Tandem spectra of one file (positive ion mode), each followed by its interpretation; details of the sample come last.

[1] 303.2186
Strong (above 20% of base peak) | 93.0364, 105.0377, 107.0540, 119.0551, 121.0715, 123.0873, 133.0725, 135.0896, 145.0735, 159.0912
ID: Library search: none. No formula scored well. Fragments with one fitting formula: 159.0912 C10H11N2+. Commonly read as 159.0912 (tryptophan immonium), though other structures fit. RT = 0.0 min

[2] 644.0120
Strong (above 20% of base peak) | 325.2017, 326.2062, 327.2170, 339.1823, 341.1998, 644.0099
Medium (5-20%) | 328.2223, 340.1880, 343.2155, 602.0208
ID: Likely inorganic or metal-containing ion. This scan alone may not settle the call. RT = 0.1 min

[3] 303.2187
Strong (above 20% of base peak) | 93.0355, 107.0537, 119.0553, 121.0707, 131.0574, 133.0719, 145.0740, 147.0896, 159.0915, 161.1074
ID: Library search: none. No formula scored well. Fragments with one fitting formula: 161.1074 C10H13N2+, 159.0915 C10H11N2+. Commonly read as 159.0915 (tryptophan immonium), though other structures fit. RT = 0.5 min

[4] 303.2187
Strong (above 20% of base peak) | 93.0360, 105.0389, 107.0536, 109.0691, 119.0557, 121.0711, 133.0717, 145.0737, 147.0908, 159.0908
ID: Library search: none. No formula scored well. RT = 1.3 min

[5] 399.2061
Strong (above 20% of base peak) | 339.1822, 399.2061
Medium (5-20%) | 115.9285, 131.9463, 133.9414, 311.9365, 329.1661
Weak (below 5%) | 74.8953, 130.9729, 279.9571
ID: Ion formula probably C26H27N2O2+. This scan alone may not settle the call. RT = 1.5 min

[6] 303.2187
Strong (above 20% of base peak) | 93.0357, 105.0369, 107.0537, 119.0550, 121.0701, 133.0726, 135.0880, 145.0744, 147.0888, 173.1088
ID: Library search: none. No formula scored well. RT = 1.9 min

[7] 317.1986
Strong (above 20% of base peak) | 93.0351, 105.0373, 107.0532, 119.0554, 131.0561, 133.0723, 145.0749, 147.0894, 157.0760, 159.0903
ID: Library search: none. No formula scored well. Fragments with one fitting formula: 157.0760 C10H9N2+. RT = 2.3 min

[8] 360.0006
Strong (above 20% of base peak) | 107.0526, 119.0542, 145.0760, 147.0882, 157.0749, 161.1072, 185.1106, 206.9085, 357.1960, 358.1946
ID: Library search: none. No formula scored well. Fragments with one fitting formula: 145.0760 C9H9N2+. RT = 2.4 min

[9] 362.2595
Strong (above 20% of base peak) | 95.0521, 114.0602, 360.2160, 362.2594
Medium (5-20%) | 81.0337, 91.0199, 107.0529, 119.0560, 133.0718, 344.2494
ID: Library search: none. No formula scored well. Neutral losses: H2O to 344.2494. Fragments with one fitting formula: 81.0337 C5H5O+. RT = 2.6 min

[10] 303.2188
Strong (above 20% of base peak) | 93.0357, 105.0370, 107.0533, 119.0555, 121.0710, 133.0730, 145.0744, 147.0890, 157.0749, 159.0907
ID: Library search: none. No formula scored well. RT = 2.6 min

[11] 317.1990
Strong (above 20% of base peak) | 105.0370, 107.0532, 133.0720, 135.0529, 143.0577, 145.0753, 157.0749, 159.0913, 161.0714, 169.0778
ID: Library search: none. No formula scored well. Fragments with one fitting formula: 159.0913 C10H11N2+. Commonly read as 159.0913 (tryptophan immonium), though other structures fit. RT = 2.9 min

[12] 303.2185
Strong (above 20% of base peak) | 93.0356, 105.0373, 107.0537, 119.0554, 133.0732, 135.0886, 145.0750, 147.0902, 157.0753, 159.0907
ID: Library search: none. No formula scored well. RT = 3.2 min

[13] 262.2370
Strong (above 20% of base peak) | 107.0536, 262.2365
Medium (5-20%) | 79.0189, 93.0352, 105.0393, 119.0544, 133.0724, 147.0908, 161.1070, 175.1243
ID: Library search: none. No formula scored well. RT = 3.3 min

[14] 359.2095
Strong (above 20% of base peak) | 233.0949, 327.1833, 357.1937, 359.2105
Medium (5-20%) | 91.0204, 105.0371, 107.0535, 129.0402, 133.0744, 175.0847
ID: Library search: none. No formula scored well. Neutral losses: CH4O to 327.1833. RT = 3.4 min

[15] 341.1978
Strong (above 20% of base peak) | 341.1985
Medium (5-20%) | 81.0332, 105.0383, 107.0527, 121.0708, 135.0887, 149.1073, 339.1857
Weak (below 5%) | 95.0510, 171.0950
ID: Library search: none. No formula scored well. Fragments with one fitting formula: 149.1073 C9H13N2+, 81.0332 C5H5O+. RT = 3.4 min

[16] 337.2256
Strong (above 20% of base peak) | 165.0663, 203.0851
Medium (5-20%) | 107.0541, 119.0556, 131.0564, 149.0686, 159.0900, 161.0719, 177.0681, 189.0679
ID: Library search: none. No formula scored well. RT = 3.6 min

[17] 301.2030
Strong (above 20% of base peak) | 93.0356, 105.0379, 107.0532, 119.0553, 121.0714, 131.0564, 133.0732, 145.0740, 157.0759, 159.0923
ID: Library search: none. No formula scored well. Fragments with one fitting formula: 157.0759 C10H9N2+. RT = 3.6 min

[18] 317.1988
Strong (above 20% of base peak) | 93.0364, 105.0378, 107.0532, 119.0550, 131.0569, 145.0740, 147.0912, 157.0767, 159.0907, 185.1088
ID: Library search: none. No formula scored well. Fragments with one fitting formula: 147.0912 C9H11N2+. RT = 3.7 min

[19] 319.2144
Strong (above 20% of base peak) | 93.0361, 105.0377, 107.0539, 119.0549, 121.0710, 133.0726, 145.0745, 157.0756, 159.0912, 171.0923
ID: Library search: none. No formula scored well. Fragments with one fitting formula: 159.0912 C10H11N2+, 157.0756 C10H9N2+. Commonly read as 159.0912 (tryptophan immonium), though other structures fit. RT = 3.8 min

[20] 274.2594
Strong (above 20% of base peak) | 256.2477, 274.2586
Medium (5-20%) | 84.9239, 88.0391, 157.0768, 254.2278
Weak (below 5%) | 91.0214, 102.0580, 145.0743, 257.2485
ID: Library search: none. No formula scored well. Neutral losses: H2O to 256.2477. RT = 3.9 min

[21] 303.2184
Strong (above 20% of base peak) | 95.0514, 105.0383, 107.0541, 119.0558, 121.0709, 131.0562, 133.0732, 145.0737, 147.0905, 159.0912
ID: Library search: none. No formula scored well. Fragments with one fitting formula: 159.0912 C10H11N2+. Commonly read as 159.0912 (tryptophan immonium), though other structures fit. RT = 3.9 min

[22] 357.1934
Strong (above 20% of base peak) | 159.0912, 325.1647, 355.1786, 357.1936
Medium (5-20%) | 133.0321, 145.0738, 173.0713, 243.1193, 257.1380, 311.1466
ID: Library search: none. No formula scored well. Fragments with one fitting formula: 159.0912 C10H11N2+. Commonly read as 159.0912 (tryptophan immonium), though other structures fit. RT = 4.0 min

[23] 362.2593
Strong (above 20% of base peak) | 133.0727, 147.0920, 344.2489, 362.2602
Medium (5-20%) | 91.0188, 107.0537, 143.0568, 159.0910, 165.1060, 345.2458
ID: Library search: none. No formula scored well. Neutral losses: H2O to 344.2489. Fragments with one fitting formula: 147.0920 C9H11N2+. RT = 4.0 min

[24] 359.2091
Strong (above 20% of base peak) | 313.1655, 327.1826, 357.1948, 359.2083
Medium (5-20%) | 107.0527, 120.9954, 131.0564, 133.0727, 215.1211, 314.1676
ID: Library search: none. No formula scored well. Neutral losses: CH4O to 327.1826, C2H6O to 313.1655. RT = 4.0 min

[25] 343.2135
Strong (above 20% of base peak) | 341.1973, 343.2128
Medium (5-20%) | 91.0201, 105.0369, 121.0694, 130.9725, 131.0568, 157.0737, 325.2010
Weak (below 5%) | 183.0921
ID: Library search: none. Tentative formulas, best first: C19H27N4O2+ 0.13. RT = 4.0 min

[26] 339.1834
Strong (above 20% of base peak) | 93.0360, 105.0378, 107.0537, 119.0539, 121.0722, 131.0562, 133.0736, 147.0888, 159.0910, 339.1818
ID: Ion formula probably C19H23N4O2+. This scan alone may not settle the call. Some main peaks are unassigned, so the spectrum may be mixed. RT = 4.0 min

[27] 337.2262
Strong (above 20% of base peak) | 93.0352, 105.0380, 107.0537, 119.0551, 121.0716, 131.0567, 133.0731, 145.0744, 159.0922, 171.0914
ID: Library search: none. No formula scored well. Fragments with one fitting formula: 171.0914 C11H11N2+, 159.0922 C10H11N2+. Commonly read as 159.0922 (tryptophan immonium), though other structures fit. RT = 4.1 min

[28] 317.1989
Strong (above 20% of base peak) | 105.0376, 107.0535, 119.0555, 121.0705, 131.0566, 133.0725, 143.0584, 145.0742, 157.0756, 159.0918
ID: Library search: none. No formula scored well. Fragments with one fitting formula: 159.0918 C10H11N2+, 157.0756 C10H9N2+. Commonly read as 159.0918 (tryptophan immonium), though other structures fit. RT = 4.1 min

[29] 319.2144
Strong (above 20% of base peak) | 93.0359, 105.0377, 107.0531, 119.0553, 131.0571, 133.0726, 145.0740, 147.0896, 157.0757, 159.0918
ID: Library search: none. No formula scored well. Fragments with one fitting formula: 159.0918 C10H11N2+, 157.0757 C10H9N2+. Commonly read as 159.0918 (tryptophan immonium), though other structures fit. RT = 4.1 min

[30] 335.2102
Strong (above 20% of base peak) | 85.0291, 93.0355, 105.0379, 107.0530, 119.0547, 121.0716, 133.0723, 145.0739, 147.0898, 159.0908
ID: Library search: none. No formula scored well. RT = 4.1 min

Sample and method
Source: Sarcophyton glaucum
Acquired on: maXis
Run details: method: C18 reverse phase, ESI positive, maXis; extract: dichloromethane-methanol (1:1); genotype: clade F; material: soft coral tissue, dried; latitude and longitude as deposited: 7.70 N, 134.56 E
Title: Sarcophyton coral samples from Palau
MassIVE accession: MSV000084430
